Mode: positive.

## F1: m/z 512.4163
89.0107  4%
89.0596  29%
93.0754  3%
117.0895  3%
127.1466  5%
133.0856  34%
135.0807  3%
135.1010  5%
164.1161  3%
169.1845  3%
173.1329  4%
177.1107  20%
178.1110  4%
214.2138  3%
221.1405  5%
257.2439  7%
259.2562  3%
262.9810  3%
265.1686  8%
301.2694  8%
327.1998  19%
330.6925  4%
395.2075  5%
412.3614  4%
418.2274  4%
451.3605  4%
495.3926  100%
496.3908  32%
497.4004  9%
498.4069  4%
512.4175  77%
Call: Tentative composition C26H58NO8+. A better scan would help confirm this. It comes off at 6.7 min.

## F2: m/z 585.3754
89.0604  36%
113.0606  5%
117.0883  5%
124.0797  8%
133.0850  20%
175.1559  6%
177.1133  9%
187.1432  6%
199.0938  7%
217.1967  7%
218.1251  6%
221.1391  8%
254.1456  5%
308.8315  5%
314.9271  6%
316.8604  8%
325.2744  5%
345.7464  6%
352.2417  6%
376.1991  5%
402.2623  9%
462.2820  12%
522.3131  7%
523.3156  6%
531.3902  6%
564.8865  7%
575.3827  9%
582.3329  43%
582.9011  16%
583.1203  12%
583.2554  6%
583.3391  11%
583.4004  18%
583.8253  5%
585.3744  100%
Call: Fragments with one fitting formula: 113.0606 C6H9O2+, 89.0604 C4H9O2+. Often a marker: 89.0604 (polyethylene glycol unit); isomers are possible. No formula scored well. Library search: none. It comes off at 6.7 min.

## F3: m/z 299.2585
81.0693  21% [C6H9+]
83.0855  20% [C6H11+]
95.0856  31% [C7H11+]
97.1010  30% [C7H13+]
98.1045  8%
107.0850  17% [C8H11+]
109.1025  22%
111.1148  10%
123.1146  29%
130.0956  4%
133.0750  4%
133.1012  7% [C10H13+]
135.1164  6% [C10H15+]
138.1406  4%
139.1067  7%
141.1271  57% [C9H17O+]
149.1349  7%
151.1115  5% [C10H15O+]
151.1502  6%
164.1512  4%
169.1566  4%
175.1510  6%
177.1657  6%
179.1484  4%
181.1569  7% [C12H21O+]
207.1734  10%
240.2288  5%
245.2269  11% [C18H29+]
253.2573  15%
263.2392  25%
264.2474  5%
265.2459  4%
270.9764  5%
281.2473  38% [C18H33O2+]
282.2500  10%
299.2588  100% [C18H35O3+ precursor]
Call: Ion C18H35O3+, likely [M+H]+ of C18H34O3; structure open. Confidence 0.85. It comes off at 6.7 min.
Candidates for C18H34O3 [M+H]+, with the chance of each: 10-Oxooctadecanoic acid, CCCCCCCCC(=O)CCCCCCCCC(=O)O: 25%; FA 18:1+1O, CCCCCCCCC1OC1CCCCCCCC(=O)O: 5%; something else: 70%

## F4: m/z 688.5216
87.0439  4% [C4H7O2+]
89.0593  25% [C4H9O2+]
97.1036  2%
99.1176  3% [C7H15+]
102.0721  2%
103.0409  2%
113.1315  3% [C8H17+]
115.0801  1%
133.0852  15% [C6H13O3+]
135.0941  1%
166.0963  1%
169.1914  1%
170.2025  1%
177.1123  8% [C8H17O4+]
213.2178  3%
215.1254  1%
221.1357  5%
257.2473  2% [C16H33O2+]
265.1642  1% [C12H25O6+]
287.1743  1%
301.2730  4% [C18H37O3+]
327.1983  1%
333.2227  1% [C24H29O+]
397.2401  2%
407.3544  2%
627.3286  1%
671.4326  2%
671.4942  13% [C34H71O12+]
672.5010  8%
675.4176  2%
685.4175  7%
685.4651  4%
686.0310  1%
686.4152  5%
686.4682  3%
688.5211  100% [C34H74NO12+ precursor]
Call: Ion C34H74NO12+, likely [M+NH4]+ of C34H70O12; structure open. Class: Organooxygen compounds. Confidence 0.83. It comes off at 6.6 min.
Candidates for C34H70O12 [M+NH4]+, with the chance of each: CCCCCCCCCCCCOCCOCCOCCOCCOCCOCCOCCOCCOCCOCCOCCO: 48%; something else: 52%

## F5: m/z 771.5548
89.0572  9%
94.0765  5%
99.0779  6%
101.0939  6%
123.1184  7%
133.1032  12%
161.1278  5%
175.0933  8%
175.1486  7% [C13H19+]
183.1150  7%
342.2919  7%
352.7347  7%
353.2126  8% [C23H29O3+]
395.2535  14% [C24H36NaO3+]
397.2704  100%
398.2743  53%
399.2759  8%
401.2962  13%
421.2447  7%
433.7068  6%
454.3459  5%
461.2763  6%
475.3013  6%
529.3721  6%
669.9579  6%
702.8626  6%
707.4047  6%
712.4606  6%
767.4750  7%
767.9811  8%
768.0618  6%
768.4219  7%
768.8098  13%
769.0135  6%
769.4384  10%
769.8021  9%
Call: Tentative composition C48H76NaO6+. This ion alone may not settle the call. Confidence 0.88. It comes off at 6.8 min.

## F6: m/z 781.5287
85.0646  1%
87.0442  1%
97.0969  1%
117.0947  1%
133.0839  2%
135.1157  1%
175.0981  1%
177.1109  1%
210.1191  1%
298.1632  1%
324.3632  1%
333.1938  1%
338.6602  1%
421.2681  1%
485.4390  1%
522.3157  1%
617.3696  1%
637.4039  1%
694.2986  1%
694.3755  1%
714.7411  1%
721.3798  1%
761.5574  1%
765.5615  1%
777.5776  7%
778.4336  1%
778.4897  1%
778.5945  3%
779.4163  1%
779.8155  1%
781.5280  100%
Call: Tentative composition C38H78NaO14+. This ion alone may not settle the call. It comes off at 6.6 min.

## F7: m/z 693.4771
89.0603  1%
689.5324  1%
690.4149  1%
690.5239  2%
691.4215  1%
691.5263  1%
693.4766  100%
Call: Tentative composition C36H69O12+. A better scan would help confirm this. It comes off at 6.6 min.

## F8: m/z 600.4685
85.1005  3% [C6H13+]
87.0435  3% [C4H7O2+]
89.0589  32% [C4H9O2+]
90.0636  2%
99.1160  4% [C7H15+]
103.0355  2%
111.1130  2%
117.0914  4% [C6H13O2+]
131.0708  2% [C6H11O3+]
133.0858  20% [C6H13O3+]
135.1001  2% [C6H15O3+]
169.1932  6%
176.1127  1%
177.1108  8% [C8H17O4+]
213.2165  3%
219.1192  2%
221.1390  7% [C10H21O5+]
257.2476  8% [C16H33O2+]
258.2521  2%
265.1609  2%
283.1740  2% [C12H27O7+]
291.2382  1%
301.2740  4% [C18H37O3+]
302.2787  3%
351.8399  2%
353.2214  2%
415.2541  5% [C18H39O10+]
416.2430  2%
495.2611  2%
540.4272  2%
583.4435  33% [C30H63O10+]
584.4470  14%
585.4495  3%
597.4127  2%
598.4170  2%
600.4691  100% [C30H66NO10+ precursor]
Call: Tentatively Polidocanol, CCCCCCCCCCCCOCCOCCOCCOCCOCCOCCOCCOCCOCCO or a related isomer (C30H62O10, [M+NH4]+). Class: Organooxygen compounds. Confidence 0.55. It comes off at 6.6 min.
Candidates for C30H62O10 [M+NH4]+, with the chance of each: Polidocanol, CCCCCCCCCCCCOCCOCCOCCOCCOCCOCCOCCOCCOCCO: 55%; something else: 45%

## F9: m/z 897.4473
91.0538  3% [C7H7+]
131.0845  3% [C10H11+]
145.1066  3%
147.1161  5% [C11H15+]
156.0975  3%
169.0995  3%
269.1898  3% [C19H25O+]
321.2510  3%
340.2588  3%
395.2839  3%
397.2381  3% [C25H33O4+]
436.3434  3%
455.3388  3% [C26H47O6+]
525.3312  3%
537.3076  5% [C29H45O9+]
560.1818  3%
597.3542  6%
638.3918  3%
668.0844  4%
688.3551  3%
717.3788  4% [C37H58NaO12+]
718.3878  3% [C37H59NaO12+•]
777.3858  5%
777.4291  8% [C38H65O16+]
778.4027  4%
812.6299  3%
837.4257  19%
838.4294  13%
839.4661  4%
894.4446  4%
894.5013  3%
894.5535  5%
895.4615  20%
895.5432  6%
895.6062  6%
897.4442  100% [C43H70NaO18+ precursor]
Call: Tentative composition C43H70NaO18+. A better scan would help confirm this. Confidence 0.81. It comes off at 6.8 min.

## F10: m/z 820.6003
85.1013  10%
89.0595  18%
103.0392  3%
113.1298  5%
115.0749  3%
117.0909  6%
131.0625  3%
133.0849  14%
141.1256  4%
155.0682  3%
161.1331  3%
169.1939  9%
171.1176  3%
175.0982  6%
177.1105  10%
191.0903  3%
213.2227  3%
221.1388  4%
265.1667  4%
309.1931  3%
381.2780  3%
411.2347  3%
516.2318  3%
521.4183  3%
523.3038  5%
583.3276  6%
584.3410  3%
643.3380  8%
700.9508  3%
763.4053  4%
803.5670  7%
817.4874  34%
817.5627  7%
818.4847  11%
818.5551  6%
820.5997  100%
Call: Tentative composition C40H86NO15+. It comes off at 6.6 min.

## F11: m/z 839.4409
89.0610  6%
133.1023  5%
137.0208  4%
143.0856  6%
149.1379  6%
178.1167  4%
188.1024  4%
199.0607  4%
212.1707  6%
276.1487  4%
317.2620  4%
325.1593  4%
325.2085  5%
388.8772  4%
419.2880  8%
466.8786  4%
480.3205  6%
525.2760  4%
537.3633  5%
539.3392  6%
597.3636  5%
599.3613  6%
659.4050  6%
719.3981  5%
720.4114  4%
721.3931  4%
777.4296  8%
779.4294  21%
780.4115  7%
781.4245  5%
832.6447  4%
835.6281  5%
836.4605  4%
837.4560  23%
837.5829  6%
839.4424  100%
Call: Tentative composition C41H68NaO16+. A better scan would help confirm this. It comes off at 6.8 min.

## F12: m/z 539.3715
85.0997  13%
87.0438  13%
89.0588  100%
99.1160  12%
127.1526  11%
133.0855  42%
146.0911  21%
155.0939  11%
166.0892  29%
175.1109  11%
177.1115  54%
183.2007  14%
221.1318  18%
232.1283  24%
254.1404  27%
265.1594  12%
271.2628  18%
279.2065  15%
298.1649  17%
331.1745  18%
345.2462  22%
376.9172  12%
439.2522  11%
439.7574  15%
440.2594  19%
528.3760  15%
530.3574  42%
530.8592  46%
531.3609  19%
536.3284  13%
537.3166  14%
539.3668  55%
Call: Fragments with one fitting formula: 146.0911 C5H12N3O2+, 99.1160 C7H15+, 89.0588 C4H9O2+, 87.0438 C4H7O2+. Often a marker: 89.0588 (polyethylene glycol unit); isomers are possible. No formula scored well. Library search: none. It comes off at 6.8 min.

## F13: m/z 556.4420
85.0984  5%
87.0453  4%
89.0592  31% [C4H9O2+]
97.0996  2%
99.1156  3% [C7H15+]
133.0858  29% [C6H13O3+]
169.1940  4% [C12H25+]
177.1104  11%
213.2229  2%
214.2268  2%
221.1414  4%
257.2463  7% [C16H33O2+]
283.1743  2%
301.2694  8%
309.1924  2%
371.2270  7% [C16H35O9+]
385.2116  3%
451.3763  2%
539.4158  64% [C28H59O9+]
540.4189  20%
541.4174  6%
553.3024  9%
553.3894  2%
554.3083  5%
556.4420  100% [C28H62NO9+ precursor]
Call: Tentatively Octaethylene glycol monododecyl ether, CCCCCCCCCCCCOCCOCCOCCOCCOCCOCCOCCOCCO or a related isomer (C28H58O9, [M+NH4]+). Confidence 0.62. It comes off at 6.6 min.
Candidates for C28H58O9 [M+NH4]+, with the chance of each: Octaethylene glycol monododecyl ether, CCCCCCCCCCCCOCCOCCOCCOCCOCCOCCOCCOCCO: 62%; something else: 38%

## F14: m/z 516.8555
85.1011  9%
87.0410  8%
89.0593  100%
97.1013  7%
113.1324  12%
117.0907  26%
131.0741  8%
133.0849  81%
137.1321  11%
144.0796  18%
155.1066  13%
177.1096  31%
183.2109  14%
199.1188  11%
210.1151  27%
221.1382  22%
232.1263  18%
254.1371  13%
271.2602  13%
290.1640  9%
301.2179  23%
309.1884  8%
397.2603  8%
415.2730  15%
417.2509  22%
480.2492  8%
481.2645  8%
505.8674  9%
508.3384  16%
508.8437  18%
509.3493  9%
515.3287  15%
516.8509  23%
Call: Fragments with one fitting formula: 137.1321 C10H17+, 113.1324 C8H17+, 97.1013 C7H13+, 89.0593 C4H9O2+, 85.1011 C6H13+. Often a marker: 89.0593 (polyethylene glycol unit); isomers are possible. No formula scored well. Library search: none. It comes off at 6.8 min.

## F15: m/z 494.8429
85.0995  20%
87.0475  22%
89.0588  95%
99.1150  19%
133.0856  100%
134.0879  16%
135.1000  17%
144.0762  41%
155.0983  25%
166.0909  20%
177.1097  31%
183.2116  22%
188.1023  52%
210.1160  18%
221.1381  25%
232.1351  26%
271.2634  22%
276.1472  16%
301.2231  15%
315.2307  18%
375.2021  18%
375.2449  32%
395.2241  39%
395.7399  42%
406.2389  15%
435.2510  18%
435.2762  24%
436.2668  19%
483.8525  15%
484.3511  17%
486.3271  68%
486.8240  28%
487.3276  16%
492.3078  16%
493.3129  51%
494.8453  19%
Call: Fragments with one fitting formula: 89.0588 C4H9O2+. Often a marker: 89.0588 (polyethylene glycol unit); isomers are possible. No formula scored well. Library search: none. It comes off at 6.8 min.

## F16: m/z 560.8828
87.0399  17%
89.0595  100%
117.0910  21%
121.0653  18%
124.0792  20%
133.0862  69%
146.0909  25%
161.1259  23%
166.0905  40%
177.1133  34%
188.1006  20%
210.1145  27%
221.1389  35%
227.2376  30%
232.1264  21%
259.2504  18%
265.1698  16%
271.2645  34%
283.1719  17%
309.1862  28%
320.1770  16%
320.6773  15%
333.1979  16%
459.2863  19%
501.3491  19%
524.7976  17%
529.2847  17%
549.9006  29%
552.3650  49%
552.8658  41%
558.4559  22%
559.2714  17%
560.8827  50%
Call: Fragments with one fitting formula: 146.0909 C5H12N3O2+, 133.0862 C6H13O3+, 121.0653 C8H9O+, 89.0595 C4H9O2+. Often a marker: 133.0862 (polyethylene glycol unit), 89.0595 (polyethylene glycol unit); isomers are possible. No formula scored well. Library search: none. It comes off at 6.8 min.

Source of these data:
Organism or sample type: Homo sapiens
MS platform: maXis
Preparation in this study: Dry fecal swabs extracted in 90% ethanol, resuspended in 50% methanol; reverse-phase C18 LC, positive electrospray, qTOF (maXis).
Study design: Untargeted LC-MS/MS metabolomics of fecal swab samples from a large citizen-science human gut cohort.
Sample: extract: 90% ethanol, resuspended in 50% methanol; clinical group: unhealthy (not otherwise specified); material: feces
Data set: AmericanGut3K dataset
Keywords: Fecal
